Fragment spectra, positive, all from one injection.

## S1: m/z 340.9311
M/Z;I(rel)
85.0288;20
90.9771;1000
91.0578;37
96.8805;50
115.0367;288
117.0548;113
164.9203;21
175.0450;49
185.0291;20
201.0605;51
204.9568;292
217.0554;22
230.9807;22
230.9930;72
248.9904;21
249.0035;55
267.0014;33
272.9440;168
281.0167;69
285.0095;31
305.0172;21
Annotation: Likely inorganic or metal-containing ion. Retention 0.6 min.

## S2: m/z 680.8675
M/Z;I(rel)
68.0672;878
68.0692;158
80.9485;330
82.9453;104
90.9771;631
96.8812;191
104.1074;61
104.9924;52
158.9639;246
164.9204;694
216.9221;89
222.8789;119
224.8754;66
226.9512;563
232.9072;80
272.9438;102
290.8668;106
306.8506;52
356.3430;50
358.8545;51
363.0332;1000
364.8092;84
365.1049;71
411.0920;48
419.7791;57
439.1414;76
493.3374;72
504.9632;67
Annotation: Likely inorganic or metal-containing ion. Retention 0.6 min.

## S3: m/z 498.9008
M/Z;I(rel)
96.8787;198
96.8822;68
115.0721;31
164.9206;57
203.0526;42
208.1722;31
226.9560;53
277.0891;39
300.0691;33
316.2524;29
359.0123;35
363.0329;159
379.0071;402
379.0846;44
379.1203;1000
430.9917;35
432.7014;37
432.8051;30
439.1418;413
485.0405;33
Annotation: Likely salt cluster ion: C7H3O10F6Na6+. A better scan would help confirm this. Retention 0.6 min.

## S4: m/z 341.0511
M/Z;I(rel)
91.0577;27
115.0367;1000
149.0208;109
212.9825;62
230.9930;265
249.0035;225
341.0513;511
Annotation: Likely O=S(=O)(O)CC1OC(OCC(O)CO)C(O)C(O)C1O or a close isomer (C9H18O10S, [M+Na]+). Class: Glycerolipids. Retention 0.7 min.
Assigned peaks: 115.0367 C3H8NaO3+; 249.0035 C6H10NaO7S+ (loss of C3H8O3); 341.0513 precursor
Chance of each structure for C9H18O10S [M+Na]+: O=S(=O)(O)CC1OC(OCC(O)CO)C(O)C(O)C1O (71%); O=S(=O)(O)CC1OC(OC(CO)CO)C(O)C(O)C1O (13%); none of these (16%)

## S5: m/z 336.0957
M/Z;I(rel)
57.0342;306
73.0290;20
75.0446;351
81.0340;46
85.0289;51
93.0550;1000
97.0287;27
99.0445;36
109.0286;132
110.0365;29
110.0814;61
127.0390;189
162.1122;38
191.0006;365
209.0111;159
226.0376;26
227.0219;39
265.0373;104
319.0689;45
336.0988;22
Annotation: Tentatively O=S(=O)(O)CC1OC(OCC(O)CO)C(O)C(O)C1O or a related isomer (C9H18O10S, [M+NH4]+). Class: Glycerolipids. Retention 0.7 min.
Assigned peaks: 57.0342 C3H5O+; 75.0446 C3H7O2+; 81.0340 C5H5O+; 85.0289 C4H5O2+; 93.0550 C3H9O3+; 109.0286 C6H5O2+; 127.0390 C6H7O3+; 191.0006 C6H7O5S+; 209.0111 C6H9O6S+; 265.0373 C9H13O7S+ (loss of H9NO3); 336.0988 precursor
Chance of each structure for C9H18O10S [M+NH4]+: O=S(=O)(O)CC1OC(OCC(O)CO)C(O)C(O)C1O (68%); O=S(=O)(O)CC1OC(OC(CO)CO)C(O)C(O)C1O (9%); none of these (23%)

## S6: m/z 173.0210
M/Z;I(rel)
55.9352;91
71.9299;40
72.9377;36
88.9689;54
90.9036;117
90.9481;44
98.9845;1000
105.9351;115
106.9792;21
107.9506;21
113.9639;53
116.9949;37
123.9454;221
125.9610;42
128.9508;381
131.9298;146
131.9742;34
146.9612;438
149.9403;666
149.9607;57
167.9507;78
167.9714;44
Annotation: Likely formula C3H9O6P ([M+H]+, ion C3H10O6P+). Some main peaks are unassigned, so the spectrum may be mixed. Retention 0.7 min.

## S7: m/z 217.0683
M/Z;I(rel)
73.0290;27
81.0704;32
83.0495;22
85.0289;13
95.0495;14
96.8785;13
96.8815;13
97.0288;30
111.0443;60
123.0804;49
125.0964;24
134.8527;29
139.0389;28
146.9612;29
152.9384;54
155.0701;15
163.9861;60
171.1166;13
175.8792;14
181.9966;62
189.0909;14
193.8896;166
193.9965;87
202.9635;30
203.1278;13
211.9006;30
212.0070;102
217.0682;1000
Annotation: Fragments with one fitting formula: 73.0290 C3H5O2+. Retention 0.8 min.

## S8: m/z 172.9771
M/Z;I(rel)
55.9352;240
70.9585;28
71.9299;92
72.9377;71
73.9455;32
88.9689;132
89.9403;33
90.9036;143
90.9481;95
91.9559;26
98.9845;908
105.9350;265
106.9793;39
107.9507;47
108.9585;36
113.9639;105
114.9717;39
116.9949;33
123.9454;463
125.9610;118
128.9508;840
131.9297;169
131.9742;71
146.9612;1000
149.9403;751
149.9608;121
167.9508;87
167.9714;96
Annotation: Likely inorganic or metal-containing ion. Retention 0.8 min.

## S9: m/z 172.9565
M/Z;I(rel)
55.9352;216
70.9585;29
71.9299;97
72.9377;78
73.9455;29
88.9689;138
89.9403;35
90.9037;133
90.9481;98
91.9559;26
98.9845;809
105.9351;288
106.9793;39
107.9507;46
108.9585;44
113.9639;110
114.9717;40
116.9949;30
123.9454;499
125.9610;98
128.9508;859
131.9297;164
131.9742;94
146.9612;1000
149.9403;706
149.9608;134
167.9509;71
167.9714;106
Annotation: Likely inorganic or metal-containing ion. Retention 0.8 min.

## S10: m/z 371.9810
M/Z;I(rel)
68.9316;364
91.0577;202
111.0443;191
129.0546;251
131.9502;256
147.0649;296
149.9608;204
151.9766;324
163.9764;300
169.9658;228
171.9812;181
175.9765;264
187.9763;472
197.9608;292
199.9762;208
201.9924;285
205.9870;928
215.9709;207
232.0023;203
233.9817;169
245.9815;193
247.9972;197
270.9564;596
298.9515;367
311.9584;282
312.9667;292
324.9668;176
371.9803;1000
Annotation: Likely inorganic or metal-containing ion. Retention 0.8 min.

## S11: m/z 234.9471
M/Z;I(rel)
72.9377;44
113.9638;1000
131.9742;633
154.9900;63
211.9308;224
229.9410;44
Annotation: Likely inorganic or metal-containing ion. Retention 0.8 min.

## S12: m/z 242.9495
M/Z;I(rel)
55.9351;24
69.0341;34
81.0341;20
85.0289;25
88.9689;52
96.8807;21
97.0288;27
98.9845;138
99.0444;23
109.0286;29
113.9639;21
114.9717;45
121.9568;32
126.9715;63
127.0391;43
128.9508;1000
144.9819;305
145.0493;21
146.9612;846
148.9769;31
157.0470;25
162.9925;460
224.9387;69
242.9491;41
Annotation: Likely inorganic or metal-containing ion. Retention 0.8 min.

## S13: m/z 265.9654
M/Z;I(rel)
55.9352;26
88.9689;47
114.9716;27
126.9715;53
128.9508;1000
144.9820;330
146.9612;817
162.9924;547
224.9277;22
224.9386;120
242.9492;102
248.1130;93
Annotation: Likely inorganic or metal-containing ion. Retention 0.8 min.

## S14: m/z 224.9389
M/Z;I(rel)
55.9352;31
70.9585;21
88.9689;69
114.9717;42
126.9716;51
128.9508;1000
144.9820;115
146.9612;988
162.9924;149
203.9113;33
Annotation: Likely inorganic or metal-containing ion. Retention 0.8 min.

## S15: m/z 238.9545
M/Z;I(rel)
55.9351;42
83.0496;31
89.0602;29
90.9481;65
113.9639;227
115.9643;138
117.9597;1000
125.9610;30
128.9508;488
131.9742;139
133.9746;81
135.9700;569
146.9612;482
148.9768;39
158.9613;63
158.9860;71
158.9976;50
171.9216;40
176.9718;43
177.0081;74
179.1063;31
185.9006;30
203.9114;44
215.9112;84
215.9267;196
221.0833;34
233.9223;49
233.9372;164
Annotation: Likely inorganic or metal-containing ion. Retention 0.8 min.

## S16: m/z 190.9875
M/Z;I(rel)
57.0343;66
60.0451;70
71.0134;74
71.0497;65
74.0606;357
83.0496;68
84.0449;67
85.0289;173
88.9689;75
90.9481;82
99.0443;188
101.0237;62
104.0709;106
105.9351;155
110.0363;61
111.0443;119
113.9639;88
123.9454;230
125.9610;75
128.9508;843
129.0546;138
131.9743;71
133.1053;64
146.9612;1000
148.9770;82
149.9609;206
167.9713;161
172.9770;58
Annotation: Likely inorganic or metal-containing ion. A better scan would help confirm this. Retention 0.8 min.

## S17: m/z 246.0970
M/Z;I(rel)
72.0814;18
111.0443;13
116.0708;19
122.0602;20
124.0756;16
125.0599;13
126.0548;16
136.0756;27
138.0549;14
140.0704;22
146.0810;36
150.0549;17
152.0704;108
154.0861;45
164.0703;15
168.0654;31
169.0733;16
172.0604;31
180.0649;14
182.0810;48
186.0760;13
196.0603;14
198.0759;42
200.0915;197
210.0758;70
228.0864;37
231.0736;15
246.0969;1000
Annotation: Tentatively Mycosporine glycine, COC1=C(NCC(=O)O)CC(O)(CO)CC1=O (C10H15NO6, [M+H]+). Class: Carboxylic acids and derivatives. Retention 0.8 min.
Assigned peaks: 72.0814 C4H10N+; 111.0443 C6H7O2+; 116.0708 C5H10NO2+; 122.0602 C7H8NO+; 124.0756 C7H10NO+; 125.0599 C7H9O2+; 126.0548 C6H8NO2+; 136.0756 C8H10NO+; 138.0549 C7H8NO2+; 140.0704 C7H10NO2+; 146.0810 C6H12NO3+; 150.0549 C8H8NO2+ (loss of C2H8O4); 152.0704 C8H10NO2+ (loss of C2H6O4); 154.0861 C8H12NO2+ (loss of C2H4O4); 164.0703 C9H10NO2+ (loss of CH6O4); 168.0654 C8H10NO3+ (loss of C2H6O3); 172.0604 C7H10NO4+ (loss of C3H6O2); 180.0649 C9H10NO3+ (loss of CH6O3); 182.0810 C9H12NO3+ (loss of CH2O2 + H2O); 186.0760 C8H12NO4+ (loss of C2H4O2); 196.0603 C9H10NO4+ (loss of CH6O2); 198.0759 C9H12NO4+ (loss of CH4O2); 200.0915 C9H14NO4+ (loss of CH2O2); 210.0758 C10H12NO4+ (loss of 2 H2O); 228.0864 C10H14NO5+ (loss of H2O); 246.0969 precursor
Chance of each structure for C10H15NO6 [M+H]+: Mycosporine glycine, COC1=C(NCC(=O)O)CC(O)(CO)CC1=O (53%); none of these (47%)

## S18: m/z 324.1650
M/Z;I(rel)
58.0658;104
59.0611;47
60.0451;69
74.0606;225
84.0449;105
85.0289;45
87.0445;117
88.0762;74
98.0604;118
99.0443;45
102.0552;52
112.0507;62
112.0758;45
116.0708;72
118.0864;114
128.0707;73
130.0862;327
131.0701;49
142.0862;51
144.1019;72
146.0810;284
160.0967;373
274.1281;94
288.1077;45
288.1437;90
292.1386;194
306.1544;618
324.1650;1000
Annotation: Likely formula C13H25NO8 ([M+H]+, ion C13H26NO8+). Retention 0.8 min.
Assigned peaks: 58.0658 C3H8N+; 60.0451 C2H6NO+; 74.0606 C3H8NO+; 84.0449 C4H6NO+; 85.0289 C4H5O2+; 87.0445 C4H7O2+; 88.0762 C4H10NO+; 98.0604 C5H8NO+; 99.0443 C5H7O2+; 102.0552 C4H8NO2+; 112.0758 C6H10NO+; 116.0708 C5H10NO2+; 118.0864 C5H12NO2+; 128.0707 C6H10NO2+; 130.0862 C6H12NO2+; 131.0701 C6H11O3+; 142.0862 C7H12NO2+; 144.1019 C7H14NO2+; 146.0810 C6H12NO3+; 160.0967 C7H14NO3+; 274.1281 C12H20NO6+ (loss of CH6O2); 324.1650 precursor

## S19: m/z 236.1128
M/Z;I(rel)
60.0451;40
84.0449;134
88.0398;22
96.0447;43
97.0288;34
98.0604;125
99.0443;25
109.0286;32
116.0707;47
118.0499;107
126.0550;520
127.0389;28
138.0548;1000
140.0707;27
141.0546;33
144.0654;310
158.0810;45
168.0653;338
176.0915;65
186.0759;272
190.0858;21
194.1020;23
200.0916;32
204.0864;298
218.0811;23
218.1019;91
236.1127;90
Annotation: Likely Methyl 2-acetamido-2-deoxy-glucopyranoside, COC1OC(CO)C(O)C(O)C1NC(C)=O or a close isomer (C9H17NO6, [M+H]+). Class: Organooxygen compounds. Retention 0.9 min.
Assigned peaks: 60.0451 C2H6NO+; 84.0449 C4H6NO+; 96.0447 C5H6NO+; 98.0604 C5H8NO+; 116.0707 C5H10NO2+; 118.0499 C4H8NO3+; 126.0550 C6H8NO2+; 138.0548 C7H8NO2+ (loss of C2H10O4); 144.0654 C6H10NO3+ (loss of C3H8O3); 158.0810 C7H12NO3+ (loss of C2H6O3); 168.0653 C8H10NO3+ (loss of CH8O3); 176.0915 C7H14NO4+ (loss of C2H4O2); 186.0759 C8H12NO4+ (loss of CH6O2); 204.0864 C8H14NO5+ (loss of CH4O); 218.1019 C9H16NO5+ (loss of H2O); 236.1127 precursor

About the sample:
Source given for the study: environmental samples
Acquired on: QExactive+
Treatment: DOM plus high algal extract (45 ug)
Material: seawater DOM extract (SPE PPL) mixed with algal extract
Data set: DOM LCMS Interlab Ring Trial - Lab 9
